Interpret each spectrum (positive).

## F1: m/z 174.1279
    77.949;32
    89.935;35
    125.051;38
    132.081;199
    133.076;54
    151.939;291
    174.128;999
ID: C12H16N+; most likely C12H15N as [M+H]+. No structure assigned. RT 9.4 min.

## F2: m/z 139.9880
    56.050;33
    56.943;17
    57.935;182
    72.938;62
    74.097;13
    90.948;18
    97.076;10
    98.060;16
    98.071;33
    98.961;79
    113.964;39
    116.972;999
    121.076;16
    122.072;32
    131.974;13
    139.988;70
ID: Reads as nickel adduct ion (NiC4H6N2+). RT 9.4 min.

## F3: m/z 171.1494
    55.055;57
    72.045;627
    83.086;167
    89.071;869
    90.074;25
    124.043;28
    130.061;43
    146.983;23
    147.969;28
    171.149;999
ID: C9H19N2O+; most likely C9H18N2O as [M+H]+. No structure assigned. RT 9.4 min.
Candidates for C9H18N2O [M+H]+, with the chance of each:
- 3-Cyclohexyl-1,1-dimethylurea, CN(C)C(=O)NC1CCCCC1, p=22%
- none of these, p=78%
Annotated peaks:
- 55.055: C4H7+
- 72.045: C3H6NO+ (C6H13N lost)
- 83.086: C6H11+ (C3H8N2O lost)
- 89.071: C3H9N2O+ (C6H10 lost)
- 171.149: C9H19N2O+ precursor

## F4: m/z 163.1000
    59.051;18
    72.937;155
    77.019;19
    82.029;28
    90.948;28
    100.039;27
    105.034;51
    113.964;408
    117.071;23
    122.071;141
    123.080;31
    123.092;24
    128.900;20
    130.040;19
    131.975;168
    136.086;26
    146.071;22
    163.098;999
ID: No confident formula. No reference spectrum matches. RT 9.4 min.

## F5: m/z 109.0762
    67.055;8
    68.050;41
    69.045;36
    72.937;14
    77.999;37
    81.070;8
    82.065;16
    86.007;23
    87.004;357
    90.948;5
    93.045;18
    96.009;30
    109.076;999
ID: C6H9N2+; most likely C6H8N2 as [M+H]+. No structure assigned. RT 9.3 min.

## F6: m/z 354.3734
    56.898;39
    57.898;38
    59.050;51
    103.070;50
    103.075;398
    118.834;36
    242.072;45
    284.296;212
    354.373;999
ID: Tentative composition C23H48NO+. This scan alone may not settle the call. RT 9.3 min.

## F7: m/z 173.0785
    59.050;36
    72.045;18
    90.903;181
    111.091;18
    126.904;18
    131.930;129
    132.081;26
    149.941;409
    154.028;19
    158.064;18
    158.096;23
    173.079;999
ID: Reads as inorganic or metal-containing ion. RT 9.4 min.

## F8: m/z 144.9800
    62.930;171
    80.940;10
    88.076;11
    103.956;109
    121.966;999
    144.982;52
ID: Reads as inorganic or metal-containing ion. This scan alone may not settle the call. RT 9.5 min.

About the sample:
MS platform: Q Exactive
Run type: blank
Study: SEED - Saliva Dataset
Accession: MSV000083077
